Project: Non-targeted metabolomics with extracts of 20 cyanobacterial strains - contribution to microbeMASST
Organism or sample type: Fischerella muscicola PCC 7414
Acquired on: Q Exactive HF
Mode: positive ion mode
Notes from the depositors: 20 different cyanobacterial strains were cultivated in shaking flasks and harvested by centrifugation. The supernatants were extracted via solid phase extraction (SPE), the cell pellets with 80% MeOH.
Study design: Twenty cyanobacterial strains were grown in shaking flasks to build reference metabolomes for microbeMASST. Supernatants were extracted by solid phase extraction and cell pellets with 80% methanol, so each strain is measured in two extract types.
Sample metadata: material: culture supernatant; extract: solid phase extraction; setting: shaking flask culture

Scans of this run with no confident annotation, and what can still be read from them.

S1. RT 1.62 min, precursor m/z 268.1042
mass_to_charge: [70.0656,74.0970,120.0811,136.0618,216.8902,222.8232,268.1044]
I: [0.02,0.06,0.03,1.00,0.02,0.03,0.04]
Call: Precursor loses C5H8O4 to 136.0618. [M+H]+ of C10H13N5O4; a weak lead is Adenosine, Nc1ncnc2c1ncn2C1OC(CO)C(O)C1O or something close to it. (p = 0.60).
Candidates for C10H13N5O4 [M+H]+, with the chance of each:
- Adenosine, Nc1ncnc2c1ncn2C1OC(CO)C(O)C1O 30%
- not listed 70%

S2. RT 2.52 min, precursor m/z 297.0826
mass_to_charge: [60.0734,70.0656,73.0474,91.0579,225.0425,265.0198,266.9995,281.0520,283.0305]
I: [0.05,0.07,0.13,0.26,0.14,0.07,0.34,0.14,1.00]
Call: Probably not a sample metabolite as such: iron adduct ion, FeC10H25O4S+. (p = 0.68)

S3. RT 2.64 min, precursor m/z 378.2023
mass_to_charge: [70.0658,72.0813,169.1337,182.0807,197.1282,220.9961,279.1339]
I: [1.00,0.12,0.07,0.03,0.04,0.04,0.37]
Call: [M+H]+ of C19H27N3O5; a weak lead is Val-Pro-Tyr, CC(C)C(N)C(=O)N1CCCC1C(=O)NC(Cc1ccc(O)cc1)C(=O)O or something close to it. Class: Carboxylic acids and derivatives. (p = 0.67).
Candidates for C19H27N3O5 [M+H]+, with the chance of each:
- Val-Pro-Tyr, CC(C)C(N)C(=O)N1CCCC1C(=O)NC(Cc1ccc(O)cc1)C(=O)O 67%
- not listed 33%

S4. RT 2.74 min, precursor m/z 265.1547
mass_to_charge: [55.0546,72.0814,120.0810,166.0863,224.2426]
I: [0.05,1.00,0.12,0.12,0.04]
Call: [M+H]+ of C14H20N2O3; probably Valylphenylalanine, CC(C)C(N)C(=O)NC(Cc1ccccc1)C(=O)O or a near isomer. Class: Carboxylic acids and derivatives. (p = 0.77).
Candidates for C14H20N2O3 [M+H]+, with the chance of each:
- Valylphenylalanine, CC(C)C(N)C(=O)NC(Cc1ccccc1)C(=O)O 77%
- not listed 23%

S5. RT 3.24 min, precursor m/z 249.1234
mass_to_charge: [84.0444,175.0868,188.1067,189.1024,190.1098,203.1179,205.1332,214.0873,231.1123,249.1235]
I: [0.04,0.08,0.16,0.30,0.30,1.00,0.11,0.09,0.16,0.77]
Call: Precursor loses H2O to 231.1123, CO2 to 205.1332, CH2O2 to 203.1179, C2H4O2 to 189.1024. Ion C13H17N2O3+, likely [M+H]+ of C13H16N2O3; structure open. (p = 0.71)

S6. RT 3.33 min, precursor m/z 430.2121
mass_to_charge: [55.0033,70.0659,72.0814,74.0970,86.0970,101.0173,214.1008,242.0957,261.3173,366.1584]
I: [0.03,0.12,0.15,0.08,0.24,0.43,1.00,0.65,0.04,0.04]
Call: Fragments with one fitting formula: 86.0970 C5H12N+, 74.0970 C4H12N+, 72.0814 C4H10N+.

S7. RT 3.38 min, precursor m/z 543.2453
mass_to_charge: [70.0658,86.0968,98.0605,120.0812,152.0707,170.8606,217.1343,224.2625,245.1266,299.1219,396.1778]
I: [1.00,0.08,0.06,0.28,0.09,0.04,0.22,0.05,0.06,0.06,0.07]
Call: Fragments with one fitting formula: 152.0707 C8H10NO2+, 120.0812 C8H10N+, 98.0605 C5H8NO+, 86.0968 C5H12N+, 70.0658 C4H8N+. Formula candidates: C27H35N4O8+ 0.09.

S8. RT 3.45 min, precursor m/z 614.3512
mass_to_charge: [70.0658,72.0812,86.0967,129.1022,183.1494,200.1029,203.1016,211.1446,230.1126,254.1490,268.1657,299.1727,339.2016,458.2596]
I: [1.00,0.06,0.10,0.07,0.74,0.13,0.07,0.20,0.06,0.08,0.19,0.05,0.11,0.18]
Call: Fragments with one fitting formula: 129.1022 C6H13N2O+, 86.0967 C5H12N+, 72.0812 C4H10N+, 70.0658 C4H8N+.

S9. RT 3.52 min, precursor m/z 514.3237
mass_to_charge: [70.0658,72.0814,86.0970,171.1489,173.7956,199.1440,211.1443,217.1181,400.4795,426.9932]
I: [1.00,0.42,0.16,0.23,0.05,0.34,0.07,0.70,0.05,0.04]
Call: Fragments with one fitting formula: 86.0970 C5H12N+, 72.0814 C4H10N+, 70.0658 C4H8N+.

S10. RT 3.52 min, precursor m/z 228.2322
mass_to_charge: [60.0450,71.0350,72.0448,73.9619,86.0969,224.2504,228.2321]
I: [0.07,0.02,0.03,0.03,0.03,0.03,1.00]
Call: Tentative composition C14H30NO+. (p = 0.86)

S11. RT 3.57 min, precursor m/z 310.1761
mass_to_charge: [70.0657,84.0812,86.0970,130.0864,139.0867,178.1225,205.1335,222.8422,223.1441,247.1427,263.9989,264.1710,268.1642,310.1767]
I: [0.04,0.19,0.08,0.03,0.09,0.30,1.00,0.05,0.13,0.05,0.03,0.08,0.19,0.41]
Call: Ion C15H24N3O4+, likely [M+H]+ of C15H23N3O4; structure open. Class: Carboxylic acids and derivatives. (p = 0.89)

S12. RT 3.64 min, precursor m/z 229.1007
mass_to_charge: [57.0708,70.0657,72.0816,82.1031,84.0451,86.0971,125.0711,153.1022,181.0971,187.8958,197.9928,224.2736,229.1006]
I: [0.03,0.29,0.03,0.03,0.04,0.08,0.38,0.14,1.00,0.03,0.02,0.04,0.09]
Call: Precursor loses CH4S to 181.0971. [M+H]+ of C10H16N2O2S; a weak lead is cyclo(methionylpropyl), CSCCC1NC(=O)C2CCCN2C1=O or something close to it. (p = 0.59).
Candidates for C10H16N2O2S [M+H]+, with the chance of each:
- cyclo(methionylpropyl), CSCCC1NC(=O)C2CCCN2C1=O 59%
- not listed 41%

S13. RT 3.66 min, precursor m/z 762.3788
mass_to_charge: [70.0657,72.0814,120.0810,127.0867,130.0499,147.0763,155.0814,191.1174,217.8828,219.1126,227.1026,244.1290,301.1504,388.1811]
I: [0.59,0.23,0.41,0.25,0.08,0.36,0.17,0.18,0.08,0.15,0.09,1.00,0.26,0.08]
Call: Fragments with one fitting formula: 130.0499 C5H8NO3+, 127.0867 C6H11N2O+, 120.0810 C8H10N+, 72.0814 C4H10N+, 70.0657 C4H8N+.

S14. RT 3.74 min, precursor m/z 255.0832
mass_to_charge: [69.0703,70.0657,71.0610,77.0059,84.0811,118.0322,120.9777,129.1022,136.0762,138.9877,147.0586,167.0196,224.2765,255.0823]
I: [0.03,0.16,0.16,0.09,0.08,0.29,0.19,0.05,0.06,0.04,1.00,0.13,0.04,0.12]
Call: No annotation.

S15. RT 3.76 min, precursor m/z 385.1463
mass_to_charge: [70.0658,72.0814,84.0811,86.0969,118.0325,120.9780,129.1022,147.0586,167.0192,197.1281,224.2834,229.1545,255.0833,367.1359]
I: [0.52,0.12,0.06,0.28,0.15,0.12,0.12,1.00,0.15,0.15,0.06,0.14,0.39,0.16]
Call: Precursor loses H2O to 367.1359. Fragments with one fitting formula: 129.1022 C6H13N2O+, 86.0969 C5H12N+, 84.0811 C5H10N+, 72.0814 C4H10N+, 70.0658 C4H8N+.

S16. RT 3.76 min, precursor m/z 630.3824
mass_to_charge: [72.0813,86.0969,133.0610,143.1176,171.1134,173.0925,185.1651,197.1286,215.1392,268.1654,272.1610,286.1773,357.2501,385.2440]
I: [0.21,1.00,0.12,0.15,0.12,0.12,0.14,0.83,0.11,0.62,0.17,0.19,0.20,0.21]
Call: Tentative composition C28H52N7O9+. This spectrum alone may not be enough to confirm it. (p = 0.54)

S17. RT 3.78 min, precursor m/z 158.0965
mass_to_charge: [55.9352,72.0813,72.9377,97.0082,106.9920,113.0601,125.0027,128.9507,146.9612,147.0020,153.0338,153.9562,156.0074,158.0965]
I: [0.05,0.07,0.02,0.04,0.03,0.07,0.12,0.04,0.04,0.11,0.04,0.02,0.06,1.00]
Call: Unknown.

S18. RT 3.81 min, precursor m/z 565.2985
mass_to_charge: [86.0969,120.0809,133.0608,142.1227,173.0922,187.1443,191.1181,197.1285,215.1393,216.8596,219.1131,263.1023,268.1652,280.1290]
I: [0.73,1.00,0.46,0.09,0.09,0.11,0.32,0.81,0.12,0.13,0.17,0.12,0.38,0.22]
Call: Ion C26H41N6O8+, likely [M+H]+ of C26H40N6O8; structure open. (p = 0.85).
Candidates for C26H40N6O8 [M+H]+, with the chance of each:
- CC(C)CC(N)C(=O)NC(C(=O)NC(C)C(=O)NC(Cc1ccccc1)C(=O)NC(CC(N)=O)C(=O)O)C(C)O (in silico) 17%
- not listed 83%

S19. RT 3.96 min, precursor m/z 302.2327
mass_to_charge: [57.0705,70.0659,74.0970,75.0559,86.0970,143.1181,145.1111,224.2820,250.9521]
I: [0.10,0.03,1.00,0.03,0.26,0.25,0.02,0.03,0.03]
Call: Tentative composition C16H32NO4+. Class: Carboxylic acids and derivatives. (p = 0.73)

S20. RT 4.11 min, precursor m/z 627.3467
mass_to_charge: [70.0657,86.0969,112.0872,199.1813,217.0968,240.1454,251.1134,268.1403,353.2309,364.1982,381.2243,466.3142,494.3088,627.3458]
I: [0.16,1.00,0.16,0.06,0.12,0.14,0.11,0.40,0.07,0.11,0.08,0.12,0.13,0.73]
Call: Tentative composition C27H47N8O9+. (p = 0.54)

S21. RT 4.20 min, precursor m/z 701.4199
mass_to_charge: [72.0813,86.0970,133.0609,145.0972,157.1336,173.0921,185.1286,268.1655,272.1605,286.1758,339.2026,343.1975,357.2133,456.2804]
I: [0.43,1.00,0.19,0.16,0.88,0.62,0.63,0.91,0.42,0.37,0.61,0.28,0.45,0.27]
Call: Tentative composition C31H57N8O10+. (p = 0.56).
Candidates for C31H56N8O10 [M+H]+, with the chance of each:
- CCC(C)C(NC(=O)CN)C(=O)NC(C(=O)NC(C)C(=O)NC(CC(C)C)C(=O)NC(C(=O)NC(CC(N)=O)C(=O)O)C(C)CC)C(C)O 37%
- not listed 63%

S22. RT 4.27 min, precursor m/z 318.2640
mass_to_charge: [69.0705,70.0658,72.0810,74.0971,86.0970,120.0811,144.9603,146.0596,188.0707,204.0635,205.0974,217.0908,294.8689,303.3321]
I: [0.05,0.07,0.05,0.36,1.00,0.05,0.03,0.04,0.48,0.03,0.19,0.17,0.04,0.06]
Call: Tentative composition C17H36NO4+. (p = 0.62)

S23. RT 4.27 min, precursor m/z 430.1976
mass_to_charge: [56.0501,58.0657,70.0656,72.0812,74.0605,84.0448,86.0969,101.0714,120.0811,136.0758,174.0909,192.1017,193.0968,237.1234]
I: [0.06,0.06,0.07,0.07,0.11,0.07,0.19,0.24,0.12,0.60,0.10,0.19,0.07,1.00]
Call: [M+H]+ of C22H27N3O6; probably Thr-Tyr-Phe, CC(O)C(N)C(=O)NC(Cc1ccc(O)cc1)C(=O)NC(Cc1ccccc1)C(=O)O or a near isomer. (p = 0.73).
Candidates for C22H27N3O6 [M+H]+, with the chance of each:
- Thr-Tyr-Phe, CC(O)C(N)C(=O)NC(Cc1ccc(O)cc1)C(=O)NC(Cc1ccccc1)C(=O)O 73%
- not listed 27%

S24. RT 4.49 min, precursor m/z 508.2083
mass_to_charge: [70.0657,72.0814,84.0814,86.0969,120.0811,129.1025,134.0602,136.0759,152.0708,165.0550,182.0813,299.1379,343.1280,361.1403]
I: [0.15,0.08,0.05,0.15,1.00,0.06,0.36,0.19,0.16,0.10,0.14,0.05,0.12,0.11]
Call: Fragments with one fitting formula: 152.0708 C8H10NO2+, 136.0759 C8H10NO+, 120.0811 C8H10N+, 86.0969 C5H12N+, 70.0657 C4H8N+. Formula candidates: C27H30N3O7+ 0.16.

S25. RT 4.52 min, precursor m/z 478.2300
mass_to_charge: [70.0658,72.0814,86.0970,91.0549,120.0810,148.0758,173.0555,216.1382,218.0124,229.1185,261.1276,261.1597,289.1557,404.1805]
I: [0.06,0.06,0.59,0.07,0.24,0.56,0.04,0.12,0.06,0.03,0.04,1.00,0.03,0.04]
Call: Fragments with one fitting formula: 148.0758 C9H10NO+, 120.0810 C8H10N+, 91.0549 C7H7+, 86.0970 C5H12N+, 72.0814 C4H10N+.

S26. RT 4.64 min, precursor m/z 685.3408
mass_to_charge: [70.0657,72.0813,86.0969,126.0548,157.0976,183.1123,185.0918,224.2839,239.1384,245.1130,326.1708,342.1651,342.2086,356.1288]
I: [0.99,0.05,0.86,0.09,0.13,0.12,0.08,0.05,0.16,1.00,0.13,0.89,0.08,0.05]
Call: Fragments with one fitting formula: 157.0976 C7H13N2O2+, 86.0969 C5H12N+, 72.0813 C4H10N+, 70.0657 C4H8N+.

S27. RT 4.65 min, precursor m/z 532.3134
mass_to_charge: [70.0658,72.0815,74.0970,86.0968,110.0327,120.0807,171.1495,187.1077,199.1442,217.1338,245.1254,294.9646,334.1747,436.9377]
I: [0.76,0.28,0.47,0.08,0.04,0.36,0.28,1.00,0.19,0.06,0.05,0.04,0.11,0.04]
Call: Tentative composition C27H42N5O6+. Another ion of the same compound would help confirm this. (p = 0.56)

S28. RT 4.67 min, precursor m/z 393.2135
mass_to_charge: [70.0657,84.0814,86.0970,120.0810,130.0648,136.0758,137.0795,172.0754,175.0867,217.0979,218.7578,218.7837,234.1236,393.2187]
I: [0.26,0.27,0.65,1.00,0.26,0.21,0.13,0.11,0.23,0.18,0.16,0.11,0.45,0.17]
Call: [M+H]+ of C19H28N4O5; a weak lead is Asn-Phe-Leu, CC(C)CC(NC(=O)C(Cc1ccccc1)NC(=O)C(N)CC(N)=O)C(=O)O or something close to it. (p = 0.52).
Candidates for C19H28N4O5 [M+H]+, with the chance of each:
- Asn-Phe-Leu, CC(C)CC(NC(=O)C(Cc1ccccc1)NC(=O)C(N)CC(N)=O)C(=O)O 32%
- Asn-Phe-Ile, CCC(C)C(NC(=O)C(Cc1ccccc1)NC(=O)C(N)CC(N)=O)C(=O)O 9%
- not listed 59%

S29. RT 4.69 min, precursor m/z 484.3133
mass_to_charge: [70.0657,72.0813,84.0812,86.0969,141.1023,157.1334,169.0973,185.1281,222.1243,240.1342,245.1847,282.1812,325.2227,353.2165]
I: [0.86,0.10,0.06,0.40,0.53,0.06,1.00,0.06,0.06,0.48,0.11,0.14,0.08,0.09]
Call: Ion C23H42N5O6+, likely [M+H]+ of C23H41N5O6; structure open. (p = 0.75).
Candidates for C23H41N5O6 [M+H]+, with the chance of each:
- CCC(C)C(NC(=O)C(CC(C)C)NC(=O)C(C)NC(=O)C1CCCN1C(=O)C(C)N)C(=O)O (in silico) 7%
- CCC(C)C(NC(=O)C(C)NC(=O)C1CCCN1)C(=O)NC(C(=O)NC(C)C(=O)O)C(C)CC (in silico) 6%
- not listed 87%
